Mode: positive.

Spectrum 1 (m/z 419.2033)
67.055 4 C5H7+
71.049 2
79.054 5 C6H7+
81.034 4
81.070 4
91.054 6 C7H7+
93.070 6 C7H9+
95.049 4 C6H7O+
105.070 3
107.049 6 C7H7O+
107.086 2
109.065 8 C7H9O+
117.070 4 C9H9+
119.086 4 C9H11+
121.065 4
121.101 2
129.070 4
131.086 5 C10H11+
133.065 5 C9H9O+
135.081 5 C9H11O+
137.060 2
143.086 4
145.102 2
147.042 19 C7H8NaO2+
147.081 4 C10H11O+
149.096 3
159.081 2
169.101 3
184.074 4
259.130 52 C14H20NaO3+ (loss of C7H12O4)
260.135 4
287.125 22 C15H20NaO4+ (loss of C6H12O3)
317.136 100 C16H22NaO5+ (loss of C5H10O2)
318.137 7
331.150 6 C17H24NaO5+ (loss of C4H8O2)
What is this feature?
Tentative composition C21H32NaO7+. tR 209 s.

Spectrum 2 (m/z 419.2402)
67.055 3 C5H7+
69.070 2 C5H9+
71.049 2 C4H7O+
79.054 4 C6H7+
81.034 2 C5H5O+
81.070 5 C6H9+
91.054 4 C7H7+
93.070 5 C7H9+
95.049 3 C6H7O+
95.085 2 C7H11+
105.070 5 C8H9+
107.049 3 C7H7O+
107.086 3 C8H11+
109.065 4 C7H9O+
117.070 4 C9H9+
119.086 4 C9H11+
121.065 2 C8H9O+
123.081 2 C8H11O+
129.070 2 C10H9+
130.050 3
131.085 4 C10H11+
133.065 3 C9H9O+
133.101 2 C10H13+
135.081 4 C9H11O+
143.085 2 C11H11+
145.065 2 C10H9O+
147.042 3 C7H8NaO2+
147.080 2 C10H11O+
185.096 2 C13H13O+
219.099 4 C11H16NaO3+
223.094 3 C10H16NaO4+ (loss of C12H20O2)
256.128 2
259.130 7 C14H20NaO3+ (loss of C8H16O3)
287.126 3 C15H20NaO4+ (loss of C7H16O2)
317.136 16 C16H22NaO5+ (loss of C6H14O)
419.242 100 C22H36NaO6+ (precursor)
Best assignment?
Tentative composition C22H36NaO6+. tR 210 s.

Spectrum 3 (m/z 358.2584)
67.055 24 C5H7+
71.049 17 C4H7O+
79.054 33 C6H7+
81.034 14 C5H5O+
81.070 22 C6H9+
91.054 28 C7H7+
93.070 31 C7H9+
95.085 21 C7H11+
105.070 28 C8H9+
107.049 22 C7H7O+
107.085 21 C8H11+
109.065 18 C7H9O+
117.070 28 C9H9+
119.085 24 C9H11+
121.065 15 C8H9O+
121.101 16 C9H13+
129.070 20 C10H9+
131.086 40 C10H11+
133.101 18 C10H13+
135.080 13 C9H11O+
137.060 39 C8H9O2+
143.085 15 C11H11+
145.101 18 C11H13+
147.080 12 C10H11O+
147.117 11 C11H15+
149.097 16 C10H13O+
157.101 15 C12H13+
161.096 15 C11H13O+ (loss of C8H23NO4)
169.101 13 C13H13+ (loss of C6H23NO5)
171.117 18 C13H15+ (loss of C6H21NO5)
183.117 12 C14H15+ (loss of C5H21NO5)
185.131 14
277.179 100 C17H25O3+ (loss of C2H11NO2)
295.189 34 C17H27O4+ (loss of C2H9NO)
323.200 16
341.211 15
Best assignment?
Tentative composition C19H36NO5+. tR 210 s.

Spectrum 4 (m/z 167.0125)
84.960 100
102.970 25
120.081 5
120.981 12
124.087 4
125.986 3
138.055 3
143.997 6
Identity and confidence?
Reads as inorganic or metal-containing ion. tR 215 s.

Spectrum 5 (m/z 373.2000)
67.054 8 C5H7+
73.029 10 C3H5O2+
79.054 10 C6H7+
81.034 6 C5H5O+
81.070 10 C6H9+
89.060 14
91.054 12 C7H7+
93.070 15 C7H9+
95.049 7 C6H7O+
95.085 7 C7H11+
105.070 8 C8H9+
107.049 13 C7H7O+
107.085 8 C8H11+
109.065 7 C7H9O+
117.070 10 C9H9+
119.086 8 C9H11+
121.065 9 C8H9O+
129.070 10 C10H9+
131.085 12 C10H11+
133.065 7 C9H9O+
133.086 9
133.101 6 C10H13+
135.080 8 C9H11O+
141.070 5 C11H9+
143.085 7 C11H11+
145.065 10 C10H9O+
145.101 8 C11H13+
147.080 5 C10H11O+
149.060 6 C9H9O2+
157.101 7 C12H13+
159.080 6 C11H11O+
169.047 19
169.101 7 C13H13+
171.117 6 C13H15+
285.145 8
373.199 100 C22H29O5+ (precursor)
Best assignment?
Tentative composition C22H29O5+. tR 215 s.

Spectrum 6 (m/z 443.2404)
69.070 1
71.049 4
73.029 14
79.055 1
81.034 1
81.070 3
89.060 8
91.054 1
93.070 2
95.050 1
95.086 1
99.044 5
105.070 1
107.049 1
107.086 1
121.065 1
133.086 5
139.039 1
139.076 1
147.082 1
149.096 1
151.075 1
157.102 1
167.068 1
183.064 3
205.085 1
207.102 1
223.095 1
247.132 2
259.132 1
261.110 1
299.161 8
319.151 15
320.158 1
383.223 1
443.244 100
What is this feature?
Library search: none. Tentative formulas, best first: C24H36NaO6+ (100% of fragment height). By mass alone: 149.096 C10H13O+, 139.039 C7H7O3+, 133.086 C6H13O3+, 121.065 C8H9O+, 107.086 C8H11+, 107.049 C7H7O+, 105.070 C8H9+, 99.044 C5H7O2+, 95.086 C7H11+, 95.050 C6H7O+, 93.070 C7H9+, 91.054 C7H7+, 89.060 C4H9O2+, 81.070 C6H9+, 81.034 C5H5O+, 79.055 C6H7+, 73.029 C3H5O2+, 71.049 C4H7O+, 69.070 C5H9+. tR 216 s.

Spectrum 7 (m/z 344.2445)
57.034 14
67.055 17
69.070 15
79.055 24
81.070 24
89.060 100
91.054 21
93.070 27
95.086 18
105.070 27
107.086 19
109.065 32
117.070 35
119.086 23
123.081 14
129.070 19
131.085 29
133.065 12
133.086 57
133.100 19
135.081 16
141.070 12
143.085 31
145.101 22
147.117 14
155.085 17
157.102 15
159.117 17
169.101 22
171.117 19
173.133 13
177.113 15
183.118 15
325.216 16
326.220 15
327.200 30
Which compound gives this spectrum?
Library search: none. Formula: undetermined. By mass alone: 143.085 C11H11+, 141.070 C11H9+, 135.081 C9H11O+, 133.100 C10H13+, 133.086 C6H13O3+, 131.085 C10H11+, 129.070 C10H9+, 123.081 C8H11O+, 119.086 C9H11+, 117.070 C9H9+, 109.065 C7H9O+, 107.086 C8H11+, 105.070 C8H9+, 95.086 C7H11+, 93.070 C7H9+, 91.054 C7H7+, 89.060 C4H9O2+, 81.070 C6H9+, 79.055 C6H7+, 69.070 C5H9+, 67.055 C5H7+. tR 218 s.

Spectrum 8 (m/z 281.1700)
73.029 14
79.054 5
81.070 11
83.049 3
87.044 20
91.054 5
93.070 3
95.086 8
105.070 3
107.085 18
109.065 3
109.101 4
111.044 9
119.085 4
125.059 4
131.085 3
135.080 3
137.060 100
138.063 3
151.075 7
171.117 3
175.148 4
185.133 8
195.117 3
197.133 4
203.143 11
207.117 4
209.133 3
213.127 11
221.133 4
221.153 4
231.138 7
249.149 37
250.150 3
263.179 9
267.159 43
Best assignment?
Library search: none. Formula: undetermined. By mass alone: 107.085 C8H11+, 95.086 C7H11+, 87.044 C4H7O2+, 81.070 C6H9+, 73.029 C3H5O2+. tR 218 s.

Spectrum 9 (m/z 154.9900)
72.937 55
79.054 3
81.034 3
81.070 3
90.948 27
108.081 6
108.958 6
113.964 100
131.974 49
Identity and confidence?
Reads as inorganic or metal-containing ion. tR 220 s.

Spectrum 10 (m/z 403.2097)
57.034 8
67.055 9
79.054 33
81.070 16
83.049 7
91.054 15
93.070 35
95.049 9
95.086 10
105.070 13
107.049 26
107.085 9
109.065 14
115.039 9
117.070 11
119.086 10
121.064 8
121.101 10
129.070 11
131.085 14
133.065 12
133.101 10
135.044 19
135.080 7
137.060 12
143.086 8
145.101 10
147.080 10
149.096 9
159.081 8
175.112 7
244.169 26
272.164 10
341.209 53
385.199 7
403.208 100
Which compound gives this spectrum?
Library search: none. Formula: undetermined. Mass differences fit H2O to 385.199. By mass alone: 149.096 C10H13O+, 145.101 C11H13+, 143.086 C11H11+, 135.080 C9H11O+, 133.101 C10H13+, 131.085 C10H11+, 129.070 C10H9+, 121.101 C9H13+, 121.064 C8H9O+, 119.086 C9H11+, 117.070 C9H9+, 115.039 C5H7O3+, 109.065 C7H9O+, 107.085 C8H11+, 107.049 C7H7O+, 105.070 C8H9+, 95.086 C7H11+, 95.049 C6H7O+, 93.070 C7H9+, 91.054 C7H7+, 83.049 C5H7O+, 81.070 C6H9+, 79.054 C6H7+, 67.055 C5H7+, 57.034 C3H5O+. tR 220 s.

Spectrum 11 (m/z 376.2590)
57.070 10 C4H9+
67.055 2 C5H7+
79.054 3 C6H7+
81.070 2 C6H9+
91.054 2 C7H7+
93.070 3 C7H9+
95.049 1 C6H7O+
95.086 2 C7H11+
97.065 1 C6H9O+
105.070 2 C8H9+
107.049 3 C7H7O+
107.086 1 C8H11+
109.065 1 C7H9O+
117.070 2 C9H9+
119.086 2 C9H11+
129.070 2 C10H9+
131.085 2 C10H11+
133.101 1 C10H13+
135.044 2 C8H7O2+
135.080 1 C9H11O+
143.085 1 C11H11+
145.101 1 C11H13+
147.117 1 C11H15+
153.055 1 C8H9O3+
157.101 1 C12H13+
209.129 6 C11H17N2O2+ (loss of C10H17NO)
210.112 1 C11H16NO3+ (loss of C10H18N2)
218.129 2 C12H16N3O+ (loss of C9H18O2)
219.113 1 C12H15N2O2+ (loss of C9H19NO)
275.175 3 C16H23N2O2+ (loss of C5H11NO)
292.201 6 C16H26N3O2+ (loss of C5H8O)
293.185 8
302.185 14 C17H24N3O2+ (loss of C4H10O)
303.189 1
358.249 2 C21H32N3O2+ (loss of H2O)
376.259 100 C21H34N3O3+ (precursor)
What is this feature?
Tentatively CC(C)(C)C(=O)Nc1cc(NC(=O)C(C)(C)C)cc(NC(=O)C(C)(C)C)c1 (C21H33N3O3, [M+H]+). tR 224 s.
Possible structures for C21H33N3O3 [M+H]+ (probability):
- CC(C)(C)C(=O)Nc1cc(NC(=O)C(C)(C)C)cc(NC(=O)C(C)(C)C)c1: 57%
- CC(C)(C)C(=O)Nc1cccc(NC(=O)C(C)(C)C)c1NC(=O)C(C)(C)C: 4%
- not listed: 39%

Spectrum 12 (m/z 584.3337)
60.081 6 C3H10N+
86.096 21 C5H12N+
104.107 92 C5H14NO+
125.000 9 C2H6O4P+
184.073 100 C5H15NO4P+
258.110 4
548.314 2
566.325 11 C30H49NO7P+ (loss of H2O)
Annotation?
Tentatively the lipid LPC 22:6;O (C30H50NO8P, [M+H]+). tR 228 s.

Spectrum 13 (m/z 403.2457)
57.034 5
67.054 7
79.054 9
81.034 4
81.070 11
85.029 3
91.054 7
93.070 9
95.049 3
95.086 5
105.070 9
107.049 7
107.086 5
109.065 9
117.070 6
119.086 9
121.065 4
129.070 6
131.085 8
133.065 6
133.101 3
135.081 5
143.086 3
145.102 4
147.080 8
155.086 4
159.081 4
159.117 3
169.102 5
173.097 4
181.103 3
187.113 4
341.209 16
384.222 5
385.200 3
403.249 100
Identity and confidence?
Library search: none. Formula: undetermined. By mass alone: 159.117 C12H15+, 155.086 C12H11+, 143.086 C11H11+, 133.101 C10H13+, 131.085 C10H11+, 129.070 C10H9+, 121.065 C8H9O+, 119.086 C9H11+, 117.070 C9H9+, 109.065 C7H9O+, 107.086 C8H11+, 107.049 C7H7O+, 105.070 C8H9+, 95.086 C7H11+, 95.049 C6H7O+, 93.070 C7H9+, 91.054 C7H7+, 85.029 C4H5O2+, 81.070 C6H9+, 81.034 C5H5O+, 79.054 C6H7+, 67.054 C5H7+, 57.034 C3H5O+. tR 228 s.

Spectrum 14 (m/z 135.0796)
79.054 4
91.054 12 C7H7+ (loss of C2H4O)
105.070 9 C8H9+ (loss of CH2O)
107.086 100 C8H11+ (loss of CO)
108.089 6
109.065 7 C7H9O+ (loss of C2H2)
119.060 2
135.080 12 C9H11O+ (precursor)
Identity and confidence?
Likely formula C9H10O ([M+H]+, ion C9H11O+). Class: Benzene and substituted derivatives. tR 231 s.
Possible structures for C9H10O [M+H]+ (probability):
- 3,4-Dimethylbenzaldehyde, Cc1ccc(C=O)cc1C: 15%
- 2,4-Dimethylbenzaldehyde, Cc1ccc(C=O)c(C)c1: 7%
- 3,5-Dimethylbenzaldehyde, Cc1cc(C)cc(C=O)c1: 4%
- not listed: 74%

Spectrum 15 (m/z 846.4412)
69.034 4 C4H5O+
107.085 4 C8H11+
119.085 100 C9H11+
120.089 4
129.055 3
135.080 28 C9H11O+
147.065 2
281.138 5 C15H21O5+
415.211 14 C24H31O6+
437.193 2
What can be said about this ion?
Tentative composition C48H64NO12+. This ion alone may not settle the call. tR 232 s.

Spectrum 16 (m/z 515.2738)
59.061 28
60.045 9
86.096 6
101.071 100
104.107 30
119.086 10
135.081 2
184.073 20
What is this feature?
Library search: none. Tentative formulas, best first: C28H39N2O7+ (91% of fragment height). Under C28H39N2O7+: fragment formulas: 119.086 C9H11+, 104.107 C5H14NO+, 101.071 C4H9N2O+, 86.096 C5H12N+, 60.045 C2H6NO+, 59.061 C2H7N2+. tR 232 s.

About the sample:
Source given for the study: environmental samples
Instrument: Q Exactive
Preparation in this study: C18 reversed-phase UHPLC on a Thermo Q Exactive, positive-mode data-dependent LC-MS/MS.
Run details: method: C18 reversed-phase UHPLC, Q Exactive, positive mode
Title: EMP 500 Metabolomics
Keywords: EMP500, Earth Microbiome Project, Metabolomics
